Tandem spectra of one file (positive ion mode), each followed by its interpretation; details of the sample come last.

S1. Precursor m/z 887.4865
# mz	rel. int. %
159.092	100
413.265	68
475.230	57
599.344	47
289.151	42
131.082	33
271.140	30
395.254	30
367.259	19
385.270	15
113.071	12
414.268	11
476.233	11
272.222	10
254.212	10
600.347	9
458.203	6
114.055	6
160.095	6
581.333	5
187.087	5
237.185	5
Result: Small ions: 159.092 C10H11N2+, 131.082 C5H11N2O2+, 114.055 C5H8NO2+, 113.071 C5H9N2O+. No formula scored well. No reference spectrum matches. Elutes at 304 s.

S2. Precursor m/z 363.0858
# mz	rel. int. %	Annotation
331.060	100	C20H11O5+ loss of CH4O
319.096	35	C20H15O4+ loss of CO2
304.073	14	C19H12O4+•
363.086	14	C21H15O6+ (precursor)
332.064	13
320.100	4
323.055	2
Result: Ion formula probably C21H15O6+. Confidence 0.59. Elutes at 305 s.

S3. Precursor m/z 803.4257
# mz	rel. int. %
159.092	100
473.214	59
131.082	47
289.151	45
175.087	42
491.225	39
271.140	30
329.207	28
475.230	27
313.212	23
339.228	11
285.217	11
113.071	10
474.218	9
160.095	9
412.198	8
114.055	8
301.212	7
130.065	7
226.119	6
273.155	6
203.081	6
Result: Small ions: 159.092 C10H11N2+, 131.082 C5H11N2O2+, 130.065 C9H8N+, 114.055 C5H8NO2+, 113.071 C5H9N2O+. No formula scored well. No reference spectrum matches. Elutes at 306 s.

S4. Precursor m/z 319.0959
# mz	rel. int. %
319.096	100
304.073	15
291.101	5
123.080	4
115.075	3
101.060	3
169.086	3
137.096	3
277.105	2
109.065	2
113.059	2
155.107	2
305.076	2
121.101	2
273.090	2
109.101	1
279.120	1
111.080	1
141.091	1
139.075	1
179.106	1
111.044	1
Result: Likely formula C20H14O4 ([M+H]+, ion C20H15O4+). Elutes at 306 s.

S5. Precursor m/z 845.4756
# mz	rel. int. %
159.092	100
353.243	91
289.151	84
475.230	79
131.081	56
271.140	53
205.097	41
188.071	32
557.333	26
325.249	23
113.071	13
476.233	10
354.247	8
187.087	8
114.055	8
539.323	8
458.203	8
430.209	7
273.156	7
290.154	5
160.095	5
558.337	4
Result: Small ions: 159.092 C10H11N2+, 131.081 C5H11N2O2+, 114.055 C5H8NO2+, 113.071 C5H9N2O+. No formula scored well. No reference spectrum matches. Elutes at 306 s.

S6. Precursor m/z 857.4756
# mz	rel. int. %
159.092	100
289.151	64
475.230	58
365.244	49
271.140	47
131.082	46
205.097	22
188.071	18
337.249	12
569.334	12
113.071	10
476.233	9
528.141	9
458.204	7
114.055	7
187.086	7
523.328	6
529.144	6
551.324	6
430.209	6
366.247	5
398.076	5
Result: Small ions: 159.092 C10H11N2+, 131.082 C5H11N2O2+, 114.055 C5H8NO2+, 113.071 C5H9N2O+. No formula scored well. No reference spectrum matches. Elutes at 307 s.

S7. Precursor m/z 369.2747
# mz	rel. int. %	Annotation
252.232	100	C16H30NO+ loss of C4H7NO3
280.227	72	C17H30NO2+ loss of C3H7NO2
235.206	29	C16H27O+ loss of C4H10N2O3
217.195	20	C16H25+ loss of C4H12N2O4
196.170	9	C12H22NO+ loss of C8H15NO3
182.154	9	C11H20NO+ loss of C9H17NO3
161.092	8	C6H13N2O3+
253.236	8
281.230	6
156.138	6	C9H18NO+
168.138	5	C10H18NO+
142.123	5	C8H16NO+
137.132	5	C10H17+
170.154	4	C10H20NO+ loss of C10H17NO3
151.148	4	C11H19+
154.123	4
128.107	4
161.132	3
123.117	3
147.117	3
165.127	3
114.091	3
Result: Likely formula C20H36N2O4 ([M+H]+, ion C20H37N2O4+). Confidence 0.82. Elutes at 309 s.

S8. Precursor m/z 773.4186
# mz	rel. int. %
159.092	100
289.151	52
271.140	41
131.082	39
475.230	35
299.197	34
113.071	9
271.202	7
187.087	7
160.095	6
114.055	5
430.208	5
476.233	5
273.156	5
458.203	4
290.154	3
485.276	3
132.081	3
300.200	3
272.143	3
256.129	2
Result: Small ions: 159.092 C10H11N2+, 131.082 C5H11N2O2+, 113.071 C5H9N2O+. No formula scored well. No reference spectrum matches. Elutes at 309 s.

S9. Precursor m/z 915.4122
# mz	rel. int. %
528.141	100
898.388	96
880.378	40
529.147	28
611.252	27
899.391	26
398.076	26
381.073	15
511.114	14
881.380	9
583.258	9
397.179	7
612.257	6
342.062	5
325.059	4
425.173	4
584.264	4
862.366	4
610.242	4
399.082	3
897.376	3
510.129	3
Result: Precursor loses NH3 to 898.388, H2O + NH3 to 880.378. No formula scored well. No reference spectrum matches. Elutes at 310 s.

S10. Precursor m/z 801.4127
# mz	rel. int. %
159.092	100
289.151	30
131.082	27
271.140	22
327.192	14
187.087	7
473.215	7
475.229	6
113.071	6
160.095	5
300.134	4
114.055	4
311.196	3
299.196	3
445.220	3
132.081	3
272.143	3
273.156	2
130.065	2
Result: Small ions: 159.092 C10H11N2+, 131.082 C5H11N2O2+, 113.071 C5H9N2O+. No formula scored well. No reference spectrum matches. Elutes at 312 s.

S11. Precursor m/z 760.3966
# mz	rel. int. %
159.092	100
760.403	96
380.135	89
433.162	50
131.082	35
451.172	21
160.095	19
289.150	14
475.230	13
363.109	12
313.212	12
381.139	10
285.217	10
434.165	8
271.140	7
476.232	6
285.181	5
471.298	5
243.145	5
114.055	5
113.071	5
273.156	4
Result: Small ions: 159.092 C10H11N2+, 131.082 C5H11N2O2+. No formula scored well. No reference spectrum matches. Elutes at 312 s.

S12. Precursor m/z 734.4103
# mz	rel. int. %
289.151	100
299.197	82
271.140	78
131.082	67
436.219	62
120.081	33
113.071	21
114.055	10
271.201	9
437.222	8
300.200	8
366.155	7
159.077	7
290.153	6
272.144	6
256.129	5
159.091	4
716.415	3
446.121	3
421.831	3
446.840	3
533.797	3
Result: Small ions: 159.077 C6H11N2O3+, 131.082 C5H11N2O2+, 120.081 C8H10N+, 114.055 C5H8NO2+, 113.071 C5H9N2O+. No formula scored well. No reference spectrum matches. Elutes at 313 s.

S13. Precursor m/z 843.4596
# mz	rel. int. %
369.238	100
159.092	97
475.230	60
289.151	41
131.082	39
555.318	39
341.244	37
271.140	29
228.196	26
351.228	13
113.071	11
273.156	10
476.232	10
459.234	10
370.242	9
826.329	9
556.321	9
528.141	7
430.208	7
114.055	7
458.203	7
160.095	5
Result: Small ions: 159.092 C10H11N2+, 131.082 C5H11N2O2+, 114.055 C5H8NO2+, 113.071 C5H9N2O+. No formula scored well. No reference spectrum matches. Elutes at 313 s.

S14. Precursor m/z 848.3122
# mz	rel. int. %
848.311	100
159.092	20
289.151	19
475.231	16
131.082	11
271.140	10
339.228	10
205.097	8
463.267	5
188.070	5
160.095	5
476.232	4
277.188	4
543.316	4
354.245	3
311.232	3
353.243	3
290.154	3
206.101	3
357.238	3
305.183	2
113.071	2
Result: Small ions: 159.092 C10H11N2+, 131.082 C5H11N2O2+, 113.071 C5H9N2O+. No formula scored well. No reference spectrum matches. Elutes at 314 s.

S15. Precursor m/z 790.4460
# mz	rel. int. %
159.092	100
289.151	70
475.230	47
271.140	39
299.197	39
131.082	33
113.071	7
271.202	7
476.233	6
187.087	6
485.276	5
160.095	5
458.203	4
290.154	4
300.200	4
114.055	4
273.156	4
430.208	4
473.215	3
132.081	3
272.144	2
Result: Small ions: 159.092 C10H11N2+, 131.082 C5H11N2O2+, 113.071 C5H9N2O+. No formula scored well. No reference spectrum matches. Elutes at 315 s.

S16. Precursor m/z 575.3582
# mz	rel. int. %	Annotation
105.070	100	C8H9+
131.086	72	C10H11+
237.112	63	C13H17O4+
119.086	62	C9H11+
223.133	59	C13H19O3+
241.159	51	C17H21O+
107.049	50	C7H7O+
255.123	50	C13H19O5+
145.101	49	C11H13+
157.101	48	C12H13+
107.086	46	C8H11+
197.117	45	C11H17O3+
143.086	45	C11H11+
117.070	43	C9H9+
133.101	42	C10H13+
121.065	41	C8H9O+
147.080	39	C10H11O+
159.117	39	C12H15+
129.070	39	C10H9+
223.148	36	C17H19+
185.133	34	C14H17+
125.060	33	C7H9O2+
Result: Ion formula probably C33H51O8+. Confidence 0.59. Elutes at 315 s.

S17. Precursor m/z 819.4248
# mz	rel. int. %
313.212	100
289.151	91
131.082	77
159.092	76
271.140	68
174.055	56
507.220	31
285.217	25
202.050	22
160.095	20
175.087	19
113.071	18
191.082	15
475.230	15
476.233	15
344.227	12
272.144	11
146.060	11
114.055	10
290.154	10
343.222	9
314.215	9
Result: Small ions: 159.092 C10H11N2+, 131.082 C5H11N2O2+, 114.055 C5H8NO2+, 113.071 C5H9N2O+. No formula scored well. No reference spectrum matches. Elutes at 316 s.

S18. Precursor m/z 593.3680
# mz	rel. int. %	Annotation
145.101	100	C11H13+
105.070	92	C8H9+
131.086	87	C10H11+
223.133	81	C13H19O3+
141.091	81	C8H13O2+
337.201	76	C19H29O5+
319.190	73	C19H27O4+
241.159	67	C17H21O+
197.117	60	C11H17O3+
119.086	58	C9H11+
133.101	56	C10H13+
107.086	53	C8H11+
143.086	53	C11H11+
185.132	50	C14H17+
107.049	49	C7H7O+
117.070	49	C9H9+
123.080	48	C8H11O+
153.091	46	C9H13O2+
157.101	46	C12H13+
237.112	45	C13H17O4+
197.132	44	C15H17+
293.175	44	C17H25O4+
Result: Ion formula probably C33H53O9+. Confidence 0.89. Elutes at 316 s.

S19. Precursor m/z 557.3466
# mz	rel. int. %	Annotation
241.159	100	C17H21O+
145.101	67	C11H13+
105.070	67	C8H9+
119.086	54	C9H11+
157.101	50	C12H13+
143.086	48	C11H11+
107.086	47	C8H11+
131.086	41	C10H11+
197.132	41	C15H17+
121.065	37	C8H9O+
181.101	35	C14H13+
161.096	35	C11H13O+
133.101	35	C10H13+
223.148	34	C17H19+
123.080	31	C8H11O+
155.085	30	C12H11+
183.117	28	C14H15+
169.101	28	C13H13+
117.070	27	C9H9+
107.049	27	C7H7O+
188.071	26
147.080	25	C10H11O+
Result: Ion formula probably C33H49O7+. Confidence 0.57. Elutes at 317 s.

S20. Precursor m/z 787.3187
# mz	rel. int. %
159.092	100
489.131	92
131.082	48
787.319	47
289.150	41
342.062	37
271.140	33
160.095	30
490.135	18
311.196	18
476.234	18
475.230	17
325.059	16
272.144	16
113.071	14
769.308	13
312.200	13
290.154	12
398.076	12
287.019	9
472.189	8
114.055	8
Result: Precursor loses H2O to 769.308. Small ions: 159.092 C10H11N2+, 131.082 C5H11N2O2+, 114.055 C5H8NO2+, 113.071 C5H9N2O+. No formula scored well. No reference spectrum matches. Elutes at 317 s.

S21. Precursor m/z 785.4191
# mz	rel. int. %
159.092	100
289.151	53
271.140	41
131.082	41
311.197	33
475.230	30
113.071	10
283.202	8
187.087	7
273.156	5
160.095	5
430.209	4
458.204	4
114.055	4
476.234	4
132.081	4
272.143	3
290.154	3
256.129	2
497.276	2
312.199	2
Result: Small ions: 159.092 C10H11N2+, 131.082 C5H11N2O2+, 113.071 C5H9N2O+. No formula scored well. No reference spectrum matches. Elutes at 318 s.

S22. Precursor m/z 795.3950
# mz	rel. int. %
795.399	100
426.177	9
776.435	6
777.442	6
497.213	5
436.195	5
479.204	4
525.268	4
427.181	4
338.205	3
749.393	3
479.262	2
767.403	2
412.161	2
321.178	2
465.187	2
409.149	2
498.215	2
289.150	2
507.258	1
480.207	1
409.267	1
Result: Precursor loses CO to 767.403. No formula scored well. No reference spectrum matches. Elutes at 318 s.

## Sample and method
Organism: Streptomyces sp.
MS platform: Q Exactive
Time: 14 days
Material: culture extract
Method: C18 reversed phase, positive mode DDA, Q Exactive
Medium: ISP-2 agar
Extract: methanol
Study: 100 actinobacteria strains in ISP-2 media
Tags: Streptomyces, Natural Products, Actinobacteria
